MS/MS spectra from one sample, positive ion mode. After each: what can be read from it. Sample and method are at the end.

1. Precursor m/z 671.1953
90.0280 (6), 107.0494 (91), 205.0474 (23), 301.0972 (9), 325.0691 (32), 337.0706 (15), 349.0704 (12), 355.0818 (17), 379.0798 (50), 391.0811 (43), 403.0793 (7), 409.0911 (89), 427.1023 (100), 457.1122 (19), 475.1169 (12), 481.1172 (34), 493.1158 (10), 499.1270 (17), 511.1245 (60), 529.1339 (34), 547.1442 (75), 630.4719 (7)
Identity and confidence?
Best ion formula, uncertain: C33H35O15+. Estimated probability 0.51. RT 4.8 min.
Fragment ions: m/z 547.1442 C26H27O13+ (C7H8O2 lost); m/z 529.1339 C26H25O12+ (C7H10O3 lost); m/z 511.1245 C26H23O11+ (C7H12O4 lost); m/z 493.1158 C26H21O10+ (C7H14O5 lost); m/z 481.1172 C18H25O15+ (C15H10 lost); m/z 475.1169 C30H19O6+ (C3H16O9 lost); m/z 457.1122 C23H21O10+; m/z 427.1023 C22H19O9+; m/z 409.0911 C22H17O8+; m/z 391.0811 C22H15O7+; m/z 379.0798 C21H15O7+; m/z 355.0818 C19H15O7+; m/z 349.0704 C20H13O6+; m/z 337.0706 C19H13O6+; m/z 107.0494 C7H7O+

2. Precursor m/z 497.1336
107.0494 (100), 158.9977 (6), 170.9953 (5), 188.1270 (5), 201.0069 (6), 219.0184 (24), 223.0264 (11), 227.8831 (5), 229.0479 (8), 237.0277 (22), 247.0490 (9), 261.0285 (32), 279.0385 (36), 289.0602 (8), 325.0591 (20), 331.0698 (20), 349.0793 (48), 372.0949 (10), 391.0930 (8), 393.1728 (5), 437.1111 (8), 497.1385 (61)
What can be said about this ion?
Small ions: 107.0494 C7H7O+. Ranked ion formulas (unconfirmed): C20H25N4O9S+ (score 0.10, explains 97%). RT 4.9 min.

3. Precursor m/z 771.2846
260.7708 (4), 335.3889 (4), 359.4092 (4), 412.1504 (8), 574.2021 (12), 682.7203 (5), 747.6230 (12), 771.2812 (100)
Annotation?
Composition C37H48NaO16+; not identified further. This scan alone may not settle the call. RT 5.0 min.

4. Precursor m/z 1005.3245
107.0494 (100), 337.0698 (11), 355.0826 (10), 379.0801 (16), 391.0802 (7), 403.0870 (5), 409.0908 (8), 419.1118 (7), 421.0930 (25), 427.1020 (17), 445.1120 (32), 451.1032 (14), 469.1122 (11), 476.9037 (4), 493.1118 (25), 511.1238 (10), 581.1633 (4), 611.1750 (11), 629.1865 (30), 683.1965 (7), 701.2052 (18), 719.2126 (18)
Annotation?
Best ion formula, uncertain: C47H57O24+. Estimated probability 0.85. RT 5.0 min.
Fragment ions: m/z 701.2052 C34H37O16+; m/z 683.1965 C34H35O15+; m/z 629.1865 C31H33O14+; m/z 611.1750 C31H31O13+; m/z 581.1633 C30H29O12+; m/z 511.1238 C26H23O11+; m/z 493.1118 C26H21O10+; m/z 469.1122 C24H21O10+; m/z 451.1032 C24H19O9+; m/z 445.1120 C22H21O10+; m/z 427.1020 C22H19O9+; m/z 421.0930 C23H17O8+; m/z 419.1118 C24H19O7+; m/z 409.0908 C22H17O8+; m/z 403.0870 C16H19O12+; m/z 391.0802 C22H15O7+; m/z 379.0801 C21H15O7+; m/z 355.0826 C19H15O7+; m/z 337.0698 C19H13O6+; m/z 107.0494 C7H7O+

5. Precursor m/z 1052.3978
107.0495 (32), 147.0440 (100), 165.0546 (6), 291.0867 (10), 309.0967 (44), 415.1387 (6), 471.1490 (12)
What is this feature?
[M+NH4]+ of C49H62O24; a weak lead is CC(C)CC(CC(=O)OCc1ccc(OC2OC(CO)C(O)C(O)C2O)cc1)(OC1OC(CO)C(O)C(O)C1OC(=O)C=Cc1ccc(O)cc1)C(=O)OCc1ccc(OC2OC(CO)C(O)C(O)C2O)cc1 or something close to it. Class: Organooxygen compounds. Estimated probability 0.52. RT 5.0 min.
Chance of each structure for C49H62O24 [M+NH4]+: CC(C)CC(CC(=O)OCc1ccc(OC2OC(CO)C(O)C(O)C2O)cc1)(OC1OC(CO)C(O)C(O)C1OC(=O)C=Cc1ccc(O)cc1)C(=O)OCc1ccc(OC2OC(CO)C(O)C(O)C2O)cc1 (42%); not listed (58%)
Fragment ions: m/z 471.1490 C21H27O12+; m/z 415.1387 C22H23O8+; m/z 309.0967 C15H17O7+; m/z 291.0867 C15H15O6+; m/z 165.0546 C9H9O3+; m/z 147.0440 C9H7O2+; m/z 107.0495 C7H7O+

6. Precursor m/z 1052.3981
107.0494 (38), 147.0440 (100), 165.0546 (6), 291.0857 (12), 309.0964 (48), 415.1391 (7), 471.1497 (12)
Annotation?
[M+NH4]+ of C49H62O24; a weak lead is CC(C)CC(CC(=O)OCc1ccc(OC2OC(CO)C(O)C(O)C2O)cc1)(OC1OC(CO)C(O)C(O)C1OC(=O)C=Cc1ccc(O)cc1)C(=O)OCc1ccc(OC2OC(CO)C(O)C(O)C2O)cc1 or something close to it. Class: Organooxygen compounds. Estimated probability 0.52. RT 5.0 min.
Chance of each structure for C49H62O24 [M+NH4]+: CC(C)CC(CC(=O)OCc1ccc(OC2OC(CO)C(O)C(O)C2O)cc1)(OC1OC(CO)C(O)C(O)C1OC(=O)C=Cc1ccc(O)cc1)C(=O)OCc1ccc(OC2OC(CO)C(O)C(O)C2O)cc1 (42%); not listed (58%)
Fragment ions: m/z 471.1497 C21H27O12+; m/z 415.1391 C22H23O8+; m/z 309.0964 C15H17O7+; m/z 291.0857 C15H15O6+; m/z 165.0546 C9H9O3+; m/z 147.0440 C9H7O2+; m/z 107.0494 C7H7O+

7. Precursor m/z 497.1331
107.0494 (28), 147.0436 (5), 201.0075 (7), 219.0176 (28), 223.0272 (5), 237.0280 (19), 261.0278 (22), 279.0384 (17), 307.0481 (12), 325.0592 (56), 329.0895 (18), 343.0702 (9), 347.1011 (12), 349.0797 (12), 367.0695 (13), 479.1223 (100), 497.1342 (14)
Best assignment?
Mass differences fit H2O to 479.1223. Small ions: 107.0494 C7H7O+. Ranked ion formulas (unconfirmed): C20H25N4O9S+ (score 0.21, explains 100%). RT 5.1 min.

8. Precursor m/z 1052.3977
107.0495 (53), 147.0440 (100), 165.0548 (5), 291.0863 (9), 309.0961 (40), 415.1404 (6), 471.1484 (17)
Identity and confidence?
[M+NH4]+ of C49H62O24; a weak lead is CC(C)CC(CC(=O)OCc1ccc(OC2OC(CO)C(O)C(O)C2O)cc1)(OC1OC(CO)C(O)C(O)C1OC(=O)C=Cc1ccc(O)cc1)C(=O)OCc1ccc(OC2OC(CO)C(O)C(O)C2O)cc1 or something close to it. Class: Organooxygen compounds. Estimated probability 0.52. RT 5.1 min.
Chance of each structure for C49H62O24 [M+NH4]+: CC(C)CC(CC(=O)OCc1ccc(OC2OC(CO)C(O)C(O)C2O)cc1)(OC1OC(CO)C(O)C(O)C1OC(=O)C=Cc1ccc(O)cc1)C(=O)OCc1ccc(OC2OC(CO)C(O)C(O)C2O)cc1 (42%); not listed (58%)
Fragment ions: m/z 471.1484 C21H27O12+; m/z 415.1404 C22H23O8+; m/z 309.0961 C15H17O7+; m/z 291.0863 C15H15O6+; m/z 165.0548 C9H9O3+; m/z 147.0440 C9H7O2+; m/z 107.0495 C7H7O+

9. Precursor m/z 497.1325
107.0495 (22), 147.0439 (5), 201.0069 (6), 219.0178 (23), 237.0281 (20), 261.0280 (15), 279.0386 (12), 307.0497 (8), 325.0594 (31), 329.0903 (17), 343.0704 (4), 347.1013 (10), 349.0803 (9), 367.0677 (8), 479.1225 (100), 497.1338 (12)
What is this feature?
Mass differences fit H2O to 479.1225. Small ions: 107.0495 C7H7O+. Ranked ion formulas (unconfirmed): C26H22N2NaO7+ (score 0.30, explains 100%). RT 5.1 min.

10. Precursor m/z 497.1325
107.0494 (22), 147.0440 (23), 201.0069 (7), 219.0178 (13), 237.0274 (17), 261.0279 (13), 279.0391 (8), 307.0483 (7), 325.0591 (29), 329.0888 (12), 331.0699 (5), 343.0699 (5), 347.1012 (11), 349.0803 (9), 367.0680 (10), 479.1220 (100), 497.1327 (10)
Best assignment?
Mass differences fit H2O to 479.1220. Small ions: 107.0494 C7H7O+. Ranked ion formulas (unconfirmed): C26H22N2NaO7+ (score 0.11, explains 95%). RT 5.1 min.

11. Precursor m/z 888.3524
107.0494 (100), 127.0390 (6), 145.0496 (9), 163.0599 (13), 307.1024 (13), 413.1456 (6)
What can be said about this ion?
Small ions: 127.0390 C6H7O3+, 107.0494 C7H7O+. RT 5.2 min.

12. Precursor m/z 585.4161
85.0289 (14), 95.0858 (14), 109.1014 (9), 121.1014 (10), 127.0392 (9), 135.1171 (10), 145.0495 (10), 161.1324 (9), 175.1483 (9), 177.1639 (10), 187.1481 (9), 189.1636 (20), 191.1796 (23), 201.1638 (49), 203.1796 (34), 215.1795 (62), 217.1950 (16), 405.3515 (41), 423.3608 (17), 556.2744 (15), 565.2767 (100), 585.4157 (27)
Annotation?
Best ion formula, uncertain: C36H57O6+. This scan alone may not settle the call. Estimated probability 0.75. RT 5.3 min.
Chance of each structure for C36H56O6 [M+H]+: CC(=O)OC1C(OC(C)=O)C2(C)CCC3(C)C(=CCC4C5(C)CCC(OC(C)=O)C(C)(C)C5CCC43C)C2CC1(C)C (8%); C=C(C)C1CCC2(C(=O)O)CCC3(C)C(CCC4C5(C)CCC(OC(=O)CC(C)(C)OC=O)C(C)(C)C5CCC43C)C12 (4%); CC1=C(O)C(=O)CC(OC2CC(C)(C)CC3C4=CCC5C6(C)CCC(O)C(C)(CO)C6CCC5(C)C4(C)CCC23C)O1 (4%); CC(=O)OCC1(C)CCC2(COC(C)=O)CCC3(C)C(=CCC4C5(C)CCC(OC(C)=O)C(C)(C)C5CCC43C)C2C1 (3%); C=C(C)C1CCC2(C(=O)OCOC(C)=O)CCC3(C)C(CCC4C5(C)CCC(OC(=O)CC)C(C)(C)C5CCC43C)C12 (3%); not listed (78%)
Fragment ions: m/z 585.4157 C36H57O6+ precursor; m/z 423.3608 C30H47O+ (C6H10O5 lost); m/z 405.3515 C30H45+ (C6H12O6 lost); m/z 217.1950 C16H25+; m/z 215.1795 C16H23+; m/z 203.1796 C15H23+; m/z 201.1638 C15H21+; m/z 191.1796 C14H23+; m/z 189.1636 C14H21+; m/z 187.1481 C14H19+; m/z 177.1639 C13H21+; m/z 175.1483 C13H19+; m/z 161.1324 C12H17+; m/z 145.0495 C6H9O4+; m/z 135.1171 C10H15+; m/z 127.0392 C6H7O3+; m/z 121.1014 C9H13+; m/z 109.1014 C8H13+; m/z 95.0858 C7H11+; m/z 85.0289 C4H5O2+

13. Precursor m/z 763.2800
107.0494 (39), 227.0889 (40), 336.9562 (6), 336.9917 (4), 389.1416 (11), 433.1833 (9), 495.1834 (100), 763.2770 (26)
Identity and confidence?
Best ion formula, uncertain: C35H48NaO17+. Estimated probability 0.70. RT 5.3 min.
Fragment ions: m/z 763.2770 C35H48NaO17+ precursor; m/z 495.1834 C22H32NaO11+; m/z 433.1833 C21H30NaO8+; m/z 389.1416 C15H26NaO10+; m/z 227.0889 C9H16NaO5+; m/z 107.0494 C7H7O+

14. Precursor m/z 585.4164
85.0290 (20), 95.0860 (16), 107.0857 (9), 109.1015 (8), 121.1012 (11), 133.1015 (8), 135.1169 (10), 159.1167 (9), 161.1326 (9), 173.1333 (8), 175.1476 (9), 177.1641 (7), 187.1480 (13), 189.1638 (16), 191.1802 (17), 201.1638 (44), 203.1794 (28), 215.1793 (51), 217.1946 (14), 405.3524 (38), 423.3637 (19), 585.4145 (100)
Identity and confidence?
Best ion formula, uncertain: C36H57O6+. This ion alone may not settle the call. Estimated probability 0.61. RT 5.4 min.
Fragment ions: m/z 585.4145 C36H57O6+ precursor; m/z 423.3637 C30H47O+ (C6H10O5 lost); m/z 405.3524 C30H45+ (C6H12O6 lost); m/z 217.1946 C16H25+; m/z 215.1793 C16H23+; m/z 203.1794 C15H23+; m/z 201.1638 C15H21+; m/z 191.1802 C14H23+; m/z 189.1638 C14H21+; m/z 187.1480 C14H19+; m/z 177.1641 C13H21+; m/z 175.1476 C13H19+; m/z 173.1333 C13H17+; m/z 161.1326 C12H17+; m/z 159.1167 C12H15+; m/z 135.1169 C10H15+; m/z 133.1015 C10H13+; m/z 121.1012 C9H13+; m/z 109.1015 C8H13+; m/z 107.0857 C8H11+; m/z 95.0860 C7H11+; m/z 85.0290 C4H5O2+

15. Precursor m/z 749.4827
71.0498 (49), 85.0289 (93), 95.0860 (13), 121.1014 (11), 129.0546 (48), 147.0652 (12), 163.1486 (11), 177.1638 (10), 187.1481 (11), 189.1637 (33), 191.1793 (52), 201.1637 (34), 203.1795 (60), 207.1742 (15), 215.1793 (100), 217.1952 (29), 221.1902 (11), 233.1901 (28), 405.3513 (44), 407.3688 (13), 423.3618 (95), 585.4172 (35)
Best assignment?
Likely formula C42H68O11 ([M+H]+, ion C42H69O11+). Class: Prenol lipids. Estimated probability 0.82. RT 5.4 min.
Fragment ions: m/z 585.4172 C36H57O6+ (C6H12O5 lost); m/z 423.3618 C30H47O+; m/z 407.3688 C30H47+; m/z 405.3513 C30H45+; m/z 233.1901 C16H25O+; m/z 221.1902 C15H25O+; m/z 217.1952 C16H25+; m/z 215.1793 C16H23+; m/z 207.1742 C14H23O+; m/z 203.1795 C15H23+; m/z 201.1637 C15H21+; m/z 191.1793 C14H23+; m/z 189.1637 C14H21+; m/z 187.1481 C14H19+; m/z 177.1638 C13H21+; m/z 163.1486 C12H19+; m/z 147.0652 C6H11O4+; m/z 129.0546 C6H9O3+; m/z 121.1014 C9H13+; m/z 95.0860 C7H11+; m/z 85.0289 C4H5O2+; m/z 71.0498 C4H7O+

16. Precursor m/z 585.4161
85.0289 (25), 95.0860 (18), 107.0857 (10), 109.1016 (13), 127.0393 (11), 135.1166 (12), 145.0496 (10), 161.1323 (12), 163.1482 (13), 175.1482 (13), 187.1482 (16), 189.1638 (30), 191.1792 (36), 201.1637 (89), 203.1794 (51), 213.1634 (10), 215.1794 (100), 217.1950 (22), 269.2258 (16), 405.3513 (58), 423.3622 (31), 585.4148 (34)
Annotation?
Best ion formula, uncertain: C36H57O6+. This ion alone may not settle the call. Estimated probability 0.89. RT 5.5 min.
Fragment ions: m/z 585.4148 C36H57O6+ precursor; m/z 423.3622 C30H47O+ (C6H10O5 lost); m/z 405.3513 C30H45+ (C6H12O6 lost); m/z 269.2258 C20H29+; m/z 217.1950 C16H25+; m/z 215.1794 C16H23+; m/z 213.1634 C16H21+; m/z 203.1794 C15H23+; m/z 201.1637 C15H21+; m/z 191.1792 C14H23+; m/z 189.1638 C14H21+; m/z 187.1482 C14H19+; m/z 175.1482 C13H19+; m/z 163.1482 C12H19+; m/z 161.1323 C12H17+; m/z 145.0496 C6H9O4+; m/z 135.1166 C10H15+; m/z 127.0393 C6H7O3+; m/z 109.1016 C8H13+; m/z 107.0857 C8H11+; m/z 95.0860 C7H11+; m/z 85.0289 C4H5O2+

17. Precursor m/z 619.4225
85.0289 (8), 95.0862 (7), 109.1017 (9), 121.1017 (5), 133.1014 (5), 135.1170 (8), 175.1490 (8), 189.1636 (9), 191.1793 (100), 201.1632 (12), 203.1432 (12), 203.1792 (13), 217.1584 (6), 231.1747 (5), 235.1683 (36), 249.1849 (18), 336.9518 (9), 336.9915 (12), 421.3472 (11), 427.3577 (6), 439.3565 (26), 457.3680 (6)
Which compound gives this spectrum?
Small ions: 135.1170 C10H15+, 133.1014 C10H13+, 121.1017 C9H13+, 109.1017 C8H13+, 95.0862 C7H11+, 85.0289 C4H5O2+. Ranked ion formulas (unconfirmed): C36H59O8+ (score 0.32, explains 91%). RT 5.5 min.

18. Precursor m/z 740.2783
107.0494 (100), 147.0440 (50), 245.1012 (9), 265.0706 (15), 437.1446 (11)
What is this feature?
Small ions: 107.0494 C7H7O+. Ranked ion formulas (unconfirmed): C34H46NO17+ (score 0.32, explains 85%). RT 5.6 min.

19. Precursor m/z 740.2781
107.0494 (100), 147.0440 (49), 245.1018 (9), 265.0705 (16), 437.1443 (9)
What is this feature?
Small ions: 107.0494 C7H7O+. Ranked ion formulas (unconfirmed): C34H46NO17+ (score 0.48, explains 100%). RT 5.6 min.

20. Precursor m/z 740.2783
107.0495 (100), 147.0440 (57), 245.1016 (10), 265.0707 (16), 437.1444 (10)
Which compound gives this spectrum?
Small ions: 107.0495 C7H7O+. Ranked ion formulas (unconfirmed): C34H46NO17+ (score 0.22, explains 93%). RT 5.6 min.

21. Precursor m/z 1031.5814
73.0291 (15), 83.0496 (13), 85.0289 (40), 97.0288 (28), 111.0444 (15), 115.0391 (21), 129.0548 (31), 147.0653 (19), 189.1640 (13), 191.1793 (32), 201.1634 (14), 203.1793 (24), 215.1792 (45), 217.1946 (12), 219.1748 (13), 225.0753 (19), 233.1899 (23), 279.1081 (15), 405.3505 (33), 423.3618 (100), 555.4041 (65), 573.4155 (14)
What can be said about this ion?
[M+H]+ of C52H86O20; a weak lead is Melilotoside D, CC1OC(OC2C(OC3C(OC4CCC5(C)C(CCC6(C)C5CC=C5C7CC(C)(C)CC(O)C7(C)CCC56C)C4(C)CO)OCC(O)C3O)OC(CO)C(O)C2OC2OCC(O)C(O)C2O)C(O)C(O)C1O or something close to it. Class: Prenol lipids. Estimated probability 0.52. RT 5.8 min.
Fragment ions: m/z 573.4155 C35H57O6+; m/z 423.3618 C30H47O+; m/z 405.3505 C30H45+; m/z 279.1081 C11H19O8+; m/z 233.1899 C16H25O+; m/z 225.0753 C11H13O5+; m/z 219.1748 C15H23O+; m/z 217.1946 C16H25+; m/z 215.1792 C16H23+; m/z 203.1793 C15H23+; m/z 201.1634 C15H21+; m/z 191.1793 C14H23+; m/z 189.1640 C14H21+; m/z 147.0653 C6H11O4+; m/z 129.0548 C6H9O3+; m/z 115.0391 C5H7O3+; m/z 111.0444 C6H7O2+; m/z 97.0288 C5H5O2+; m/z 85.0289 C4H5O2+; m/z 83.0496 C5H7O+; m/z 73.0291 C3H5O2+

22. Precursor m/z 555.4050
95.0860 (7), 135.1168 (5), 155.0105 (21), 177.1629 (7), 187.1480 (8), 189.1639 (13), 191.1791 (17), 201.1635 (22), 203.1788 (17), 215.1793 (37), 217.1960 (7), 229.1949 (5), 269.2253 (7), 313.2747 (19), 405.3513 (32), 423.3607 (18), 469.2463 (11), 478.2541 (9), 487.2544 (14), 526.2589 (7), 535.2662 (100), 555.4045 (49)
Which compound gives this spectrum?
Best ion formula, uncertain: C35H55O5+. Estimated probability 0.78. RT 5.8 min.
Fragment ions: m/z 555.4045 C35H55O5+ precursor; m/z 423.3607 C30H47O+ (C5H8O4 lost); m/z 405.3513 C30H45+ (C5H10O5 lost); m/z 313.2747 C19H37O3+; m/z 269.2253 C20H29+; m/z 229.1949 C17H25+; m/z 217.1960 C16H25+; m/z 215.1793 C16H23+; m/z 203.1788 C15H23+; m/z 201.1635 C15H21+; m/z 191.1791 C14H23+; m/z 189.1639 C14H21+; m/z 187.1480 C14H19+; m/z 135.1168 C10H15+; m/z 95.0860 C7H11+

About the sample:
Organism: Kummerowia striata
Mass spectrometer: Orbitrap Fusion
Study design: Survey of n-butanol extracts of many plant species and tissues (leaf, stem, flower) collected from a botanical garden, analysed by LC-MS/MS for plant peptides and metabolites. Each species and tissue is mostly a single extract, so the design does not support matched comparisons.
Setting: botanical garden, adult live plants
Title: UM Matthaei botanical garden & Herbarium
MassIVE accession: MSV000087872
